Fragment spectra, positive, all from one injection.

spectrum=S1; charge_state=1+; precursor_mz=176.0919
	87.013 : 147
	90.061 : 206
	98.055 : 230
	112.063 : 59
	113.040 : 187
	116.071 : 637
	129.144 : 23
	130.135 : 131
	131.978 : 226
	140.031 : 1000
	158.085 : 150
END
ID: Best ion formula, uncertain: C7H14NO4+. This spectrum alone may not be enough to confirm it. Some main peaks are unassigned, so the spectrum may be mixed. It comes off at 6.8 min. Energy setting: 35.

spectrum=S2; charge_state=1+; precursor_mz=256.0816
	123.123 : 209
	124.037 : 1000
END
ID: Best ion formula, uncertain: C11H14NO6+. Estimated probability 0.50. It comes off at 7.1 min. Energy setting: 35.

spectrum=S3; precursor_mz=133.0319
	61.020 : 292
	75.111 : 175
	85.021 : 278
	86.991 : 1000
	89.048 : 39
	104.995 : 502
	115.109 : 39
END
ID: Best ion formula, uncertain: C5H9O2S+. This ion alone may not settle the call. Some main peaks are unassigned, so the spectrum may be mixed. It comes off at 9.6 min. Energy setting: 35.

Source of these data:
Listed for the study as a whole: Jatropha curcas, blank sample
MS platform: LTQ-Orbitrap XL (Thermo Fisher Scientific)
Sample: isolate: KDRI2022_SE15_JC0001; organism: Jatropha curcas; tissue: fruit; dev stage: stage 1 (female flower-buds)
Dataset: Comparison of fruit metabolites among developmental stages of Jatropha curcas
